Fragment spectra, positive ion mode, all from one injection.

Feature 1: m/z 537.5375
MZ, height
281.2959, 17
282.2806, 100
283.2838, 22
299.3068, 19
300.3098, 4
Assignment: The ion is C34H69N2O2+. A better scan would help confirm this. It comes off at 11.5 min.

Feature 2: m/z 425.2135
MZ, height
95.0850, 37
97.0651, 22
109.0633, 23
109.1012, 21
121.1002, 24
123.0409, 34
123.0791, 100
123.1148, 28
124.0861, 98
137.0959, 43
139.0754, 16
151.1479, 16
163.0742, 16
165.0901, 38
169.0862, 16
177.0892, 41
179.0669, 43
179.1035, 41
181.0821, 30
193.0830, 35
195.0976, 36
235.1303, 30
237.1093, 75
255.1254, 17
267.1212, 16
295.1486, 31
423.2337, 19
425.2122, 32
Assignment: Ion formula probably C20H34NaO8+. This spectrum alone may not be enough to confirm it. It comes off at 10.7 min.
Assigned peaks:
95.0850: C7H11+
97.0651: C6H9O+
109.1012: C8H13+
121.1002: C9H13+
123.0409: C5H8NaO2+
137.0959: C9H13O+
139.0754: C8H11O2+
151.1479: C11H19+
163.0742: C10H11O2+
165.0901: C10H13O2+
169.0862: C9H13O3+
179.0669: C8H12NaO3+
179.1035: C9H16NaO2+
181.0821: C8H14NaO3+
193.0830: C9H14NaO3+
195.0976: C9H16NaO3+
235.1303: C12H20NaO3+
237.1093: C11H18NaO4+
295.1486: C14H24NaO5+
425.2122: C20H34NaO8+ (precursor)

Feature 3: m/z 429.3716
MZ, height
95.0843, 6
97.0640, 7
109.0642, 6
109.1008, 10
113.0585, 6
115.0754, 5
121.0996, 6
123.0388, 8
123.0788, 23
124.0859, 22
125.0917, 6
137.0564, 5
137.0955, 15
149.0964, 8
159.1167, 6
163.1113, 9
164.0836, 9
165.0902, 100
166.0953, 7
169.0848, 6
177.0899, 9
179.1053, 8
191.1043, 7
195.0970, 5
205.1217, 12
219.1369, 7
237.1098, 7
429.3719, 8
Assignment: Ion formula probably C29H49O2+. It comes off at 10.7 min.
Chance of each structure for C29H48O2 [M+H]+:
Cc1c(C)c2c(c(C)c1O)CCC(C)(C=CCC(C)CCCC(C)CCCC(C)C)O2 30%
Cc1c(C)c2c(c(C)c1O)CCC(C)(CCCC(C)CCCC(C)CCC1CC1C)O2 4%
other 66%
Assigned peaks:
95.0843: C7H11+
97.0640: C6H9O+
109.0642: C7H9O+
109.1008: C8H13+
113.0585: C6H9O2+
115.0754: C6H11O2+
137.0955: C9H13O+
149.0964: C10H13O+
159.1167: C12H15+
163.1113: C11H15O+
165.0902: C10H13O2+
177.0899: C11H13O2+
179.1053: C11H15O2+
205.1217: C13H17O2+
219.1369: C14H19O2+
429.3719: C29H49O2+ (precursor)

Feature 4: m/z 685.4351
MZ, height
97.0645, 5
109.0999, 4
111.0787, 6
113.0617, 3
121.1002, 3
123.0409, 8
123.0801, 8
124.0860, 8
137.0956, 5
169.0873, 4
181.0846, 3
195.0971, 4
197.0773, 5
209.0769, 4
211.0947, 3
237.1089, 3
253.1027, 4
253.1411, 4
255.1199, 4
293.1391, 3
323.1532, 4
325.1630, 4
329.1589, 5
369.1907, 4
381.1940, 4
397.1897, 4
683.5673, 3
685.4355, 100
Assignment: Ion formula probably C42H63NaO4P+. This ion alone may not settle the call. It comes off at 11.2 min.

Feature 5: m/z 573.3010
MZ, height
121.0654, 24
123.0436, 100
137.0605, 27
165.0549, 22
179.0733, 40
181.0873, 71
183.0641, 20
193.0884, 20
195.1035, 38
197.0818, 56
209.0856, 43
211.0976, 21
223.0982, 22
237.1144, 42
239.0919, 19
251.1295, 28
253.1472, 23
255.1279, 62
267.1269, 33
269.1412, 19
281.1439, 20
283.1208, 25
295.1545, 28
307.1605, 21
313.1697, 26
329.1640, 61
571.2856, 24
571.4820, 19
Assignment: Fragments with one fitting formula: 137.0605 C8H9O2+, 121.0654 C8H9O+. It comes off at 12.6 min.

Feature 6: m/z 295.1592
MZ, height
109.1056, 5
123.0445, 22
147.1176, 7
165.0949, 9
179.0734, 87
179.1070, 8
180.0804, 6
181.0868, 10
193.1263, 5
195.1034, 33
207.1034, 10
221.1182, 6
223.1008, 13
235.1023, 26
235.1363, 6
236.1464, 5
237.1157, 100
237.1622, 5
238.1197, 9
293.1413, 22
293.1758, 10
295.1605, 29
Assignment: Fragments with one fitting formula: 147.1176 C11H15+. It comes off at 12.8 min.

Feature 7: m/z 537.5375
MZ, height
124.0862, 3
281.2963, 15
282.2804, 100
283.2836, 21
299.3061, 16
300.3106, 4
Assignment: [M+H]+ of C34H68N2O2; a weak lead is N-[2-(hexadecanoylamino)ethyl]hexadecanamide, CCCCCCCCCCCCCCCC(=O)NCCNC(=O)CCCCCCCCCCCCCCC or something close to it. It comes off at 11.5 min.
Chance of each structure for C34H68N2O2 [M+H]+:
N-[2-(hexadecanoylamino)ethyl]hexadecanamide, CCCCCCCCCCCCCCCC(=O)NCCNC(=O)CCCCCCCCCCCCCCC 67%
other 33%
Assigned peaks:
281.2963: C18H37N2+
282.2804: C18H36NO+
299.3061: C18H39N2O+

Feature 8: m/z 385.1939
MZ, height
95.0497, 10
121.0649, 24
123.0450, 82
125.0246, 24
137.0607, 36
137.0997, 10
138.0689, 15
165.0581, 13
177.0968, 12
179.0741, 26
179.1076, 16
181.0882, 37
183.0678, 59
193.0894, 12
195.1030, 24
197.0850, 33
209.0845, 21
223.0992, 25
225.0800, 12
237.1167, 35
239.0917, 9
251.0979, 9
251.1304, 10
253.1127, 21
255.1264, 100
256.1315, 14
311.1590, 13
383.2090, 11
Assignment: Fragments with one fitting formula: 123.0450 C7H7O2+, 95.0497 C6H7O+. It comes off at 12.9 min.

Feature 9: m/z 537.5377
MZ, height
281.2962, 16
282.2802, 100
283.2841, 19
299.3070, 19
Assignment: [M+H]+ of C34H68N2O2; a weak lead is N-[2-(hexadecanoylamino)ethyl]hexadecanamide, CCCCCCCCCCCCCCCC(=O)NCCNC(=O)CCCCCCCCCCCCCCC or something close to it. Class: Fatty Acyls. It comes off at 11.5 min.
Chance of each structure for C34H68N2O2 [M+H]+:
N-[2-(hexadecanoylamino)ethyl]hexadecanamide, CCCCCCCCCCCCCCCC(=O)NCCNC(=O)CCCCCCCCCCCCCCC 68%
other 32%
Assigned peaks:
281.2962: C18H37N2+
282.2802: C18H36NO+
299.3070: C18H39N2O+

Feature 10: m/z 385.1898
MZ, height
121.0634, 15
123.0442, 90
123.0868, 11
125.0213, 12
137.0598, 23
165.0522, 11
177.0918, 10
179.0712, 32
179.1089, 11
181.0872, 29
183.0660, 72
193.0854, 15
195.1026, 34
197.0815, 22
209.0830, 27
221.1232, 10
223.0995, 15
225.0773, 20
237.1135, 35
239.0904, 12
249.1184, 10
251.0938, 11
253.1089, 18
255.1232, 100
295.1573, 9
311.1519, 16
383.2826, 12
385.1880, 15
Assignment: Probably not a sample metabolite as such: calcium adduct ion, CaC17H33N2O3S+. It comes off at 12.4 min.

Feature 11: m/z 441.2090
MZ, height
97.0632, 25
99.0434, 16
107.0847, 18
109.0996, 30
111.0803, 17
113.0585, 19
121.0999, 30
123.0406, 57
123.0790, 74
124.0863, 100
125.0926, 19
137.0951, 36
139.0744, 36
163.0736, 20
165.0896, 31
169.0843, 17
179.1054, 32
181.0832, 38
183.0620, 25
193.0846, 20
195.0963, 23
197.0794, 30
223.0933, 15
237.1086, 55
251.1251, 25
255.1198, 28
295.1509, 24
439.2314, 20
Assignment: Mass differences fit C6H10O4 to 295.1509. Fragments with one fitting formula: 107.0847 C8H11+. Candidate ion formulas, none certain: C20H34NaO9+ (score 0.09, explains 96%). It comes off at 10.8 min.

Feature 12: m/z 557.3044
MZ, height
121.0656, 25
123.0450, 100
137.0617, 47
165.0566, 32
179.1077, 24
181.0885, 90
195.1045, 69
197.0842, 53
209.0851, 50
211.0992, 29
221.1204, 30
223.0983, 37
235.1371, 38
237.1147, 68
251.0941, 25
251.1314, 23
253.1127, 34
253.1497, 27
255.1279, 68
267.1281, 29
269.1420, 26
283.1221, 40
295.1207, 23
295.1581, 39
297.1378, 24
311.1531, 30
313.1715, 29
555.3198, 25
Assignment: Fragments with one fitting formula: 123.0450 C7H7O2+, 121.0656 C8H9O+. It comes off at 12.7 min.

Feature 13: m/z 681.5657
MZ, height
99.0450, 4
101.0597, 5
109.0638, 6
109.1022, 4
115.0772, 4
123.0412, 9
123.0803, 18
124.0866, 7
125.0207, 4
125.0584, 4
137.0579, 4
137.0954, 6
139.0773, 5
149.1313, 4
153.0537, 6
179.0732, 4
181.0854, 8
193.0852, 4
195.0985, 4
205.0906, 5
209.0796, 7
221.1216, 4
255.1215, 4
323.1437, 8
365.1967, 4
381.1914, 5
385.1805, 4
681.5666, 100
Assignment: Fragments with one fitting formula: 99.0450 C5H7O2+. It comes off at 11.6 min.

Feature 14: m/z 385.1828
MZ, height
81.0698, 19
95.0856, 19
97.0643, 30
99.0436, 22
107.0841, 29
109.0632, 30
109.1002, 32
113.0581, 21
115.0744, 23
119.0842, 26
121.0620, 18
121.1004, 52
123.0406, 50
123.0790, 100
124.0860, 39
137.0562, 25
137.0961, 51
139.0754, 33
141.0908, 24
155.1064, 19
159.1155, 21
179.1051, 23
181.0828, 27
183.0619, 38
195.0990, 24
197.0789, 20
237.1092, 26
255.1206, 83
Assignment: Fragments with one fitting formula: 121.1004 C9H13+, 95.0856 C7H11+, 81.0698 C6H9+. Candidate ion formulas, none certain: C17H30NaO8+ (score 0.16, explains 100%). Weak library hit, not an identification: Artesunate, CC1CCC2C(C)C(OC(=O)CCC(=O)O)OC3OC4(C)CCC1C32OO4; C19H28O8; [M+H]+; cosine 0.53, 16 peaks. It comes off at 10.7 min.

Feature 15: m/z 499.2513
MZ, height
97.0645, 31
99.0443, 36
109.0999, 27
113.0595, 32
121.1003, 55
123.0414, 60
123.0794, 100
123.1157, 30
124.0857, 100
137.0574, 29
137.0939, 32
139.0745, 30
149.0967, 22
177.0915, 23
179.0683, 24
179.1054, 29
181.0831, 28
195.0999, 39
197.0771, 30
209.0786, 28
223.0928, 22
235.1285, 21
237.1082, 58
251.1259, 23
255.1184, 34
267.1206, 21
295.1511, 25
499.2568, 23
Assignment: Ion formula probably C23H40NaO10+. It comes off at 10.9 min.
Assigned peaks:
97.0645: C6H9O+
99.0443: C5H7O2+
109.0999: C8H13+
113.0595: C6H9O2+
121.1003: C9H13+
123.0414: C5H8NaO2+
123.1157: C9H15+
137.0574: C6H10NaO2+
137.0939: C7H14NaO+
139.0745: C8H11O2+
149.0967: C10H13O+
177.0915: C11H13O2+
179.0683: C8H12NaO3+
179.1054: C11H15O2+
181.0831: C8H14NaO3+
197.0771: C8H14NaO4+
209.0786: C9H14NaO4+
223.0928: C10H16NaO4+
235.1285: C12H20NaO3+
237.1082: C11H18NaO4+
255.1184: C11H20NaO5+

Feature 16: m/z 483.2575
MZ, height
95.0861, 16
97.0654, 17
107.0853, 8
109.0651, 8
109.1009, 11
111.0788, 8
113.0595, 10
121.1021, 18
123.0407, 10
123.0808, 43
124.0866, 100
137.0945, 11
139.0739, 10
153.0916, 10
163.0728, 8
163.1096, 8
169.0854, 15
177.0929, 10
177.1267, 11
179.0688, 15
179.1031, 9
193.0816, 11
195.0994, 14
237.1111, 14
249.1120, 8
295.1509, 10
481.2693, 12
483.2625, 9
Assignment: Fragments with one fitting formula: 121.1021 C9H13+, 109.1009 C8H13+, 109.0651 C7H9O+, 107.0853 C8H11+, 97.0654 C6H9O+, 95.0861 C7H11+. Candidate ion formulas, none certain: C23H40NaO9+ (score 0.09, explains 92%). It comes off at 11.3 min.

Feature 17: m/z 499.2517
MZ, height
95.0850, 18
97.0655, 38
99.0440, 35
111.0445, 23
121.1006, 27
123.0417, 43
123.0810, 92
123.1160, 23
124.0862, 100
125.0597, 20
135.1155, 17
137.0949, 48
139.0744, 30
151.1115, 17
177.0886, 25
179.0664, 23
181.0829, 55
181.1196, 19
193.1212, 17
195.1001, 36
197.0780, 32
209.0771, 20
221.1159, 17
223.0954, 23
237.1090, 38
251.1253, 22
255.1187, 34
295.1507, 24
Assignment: Ion formula probably C23H40NaO10+. It comes off at 11.1 min.
Assigned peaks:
95.0850: C7H11+
97.0655: C6H9O+
99.0440: C5H7O2+
111.0445: C6H7O2+
121.1006: C9H13+
123.0417: C5H8NaO2+
123.1160: C9H15+
125.0597: C7H9O2+
135.1155: C10H15+
137.0949: C9H13O+
139.0744: C8H11O2+
151.1115: C10H15O+
177.0886: C9H14NaO2+
179.0664: C8H12NaO3+
181.0829: C8H14NaO3+
181.1196: C9H18NaO2+
193.1212: C12H17O2+
197.0780: C8H14NaO4+
209.0771: C9H14NaO4+
223.0954: C12H15O4+
237.1090: C11H18NaO4+
255.1187: C11H20NaO5+
295.1507: C14H24NaO5+

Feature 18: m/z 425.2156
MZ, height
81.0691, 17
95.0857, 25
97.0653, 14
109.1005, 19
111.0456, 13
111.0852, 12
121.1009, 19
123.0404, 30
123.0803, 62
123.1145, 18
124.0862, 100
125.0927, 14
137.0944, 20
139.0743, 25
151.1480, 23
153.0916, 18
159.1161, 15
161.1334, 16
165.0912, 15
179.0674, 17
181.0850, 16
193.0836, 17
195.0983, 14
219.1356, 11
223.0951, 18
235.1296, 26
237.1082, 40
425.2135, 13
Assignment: Fragments with one fitting formula: 159.1161 C12H15+, 151.1480 C11H19+, 121.1009 C9H13+, 109.1005 C8H13+, 97.0653 C6H9O+, 95.0857 C7H11+. Candidate ion formulas, none certain: C20H34NaO8+ (score 0.11, explains 96%). It comes off at 11.3 min.

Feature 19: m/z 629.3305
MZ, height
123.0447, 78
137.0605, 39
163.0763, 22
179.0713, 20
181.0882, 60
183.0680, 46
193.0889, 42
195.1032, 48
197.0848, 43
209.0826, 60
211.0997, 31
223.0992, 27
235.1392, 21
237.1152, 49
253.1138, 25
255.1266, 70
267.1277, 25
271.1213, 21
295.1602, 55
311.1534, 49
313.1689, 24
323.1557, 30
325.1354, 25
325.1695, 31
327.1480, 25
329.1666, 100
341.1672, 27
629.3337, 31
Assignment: Fragments with one fitting formula: 137.0605 C8H9O2+, 123.0447 C7H7O2+. It comes off at 12.7 min.

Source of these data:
Organism: Homo sapiens
MS platform: maXis
Study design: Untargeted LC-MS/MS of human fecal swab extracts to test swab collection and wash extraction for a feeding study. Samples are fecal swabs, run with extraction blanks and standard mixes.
This injection: method: C18 RP-UHPLC, positive ESI, Bruker maXis Impact HD; extract: 90% ethanol, resuspended in 50% methanol; material: feces (swab extract)
Title: feeding study
MassIVE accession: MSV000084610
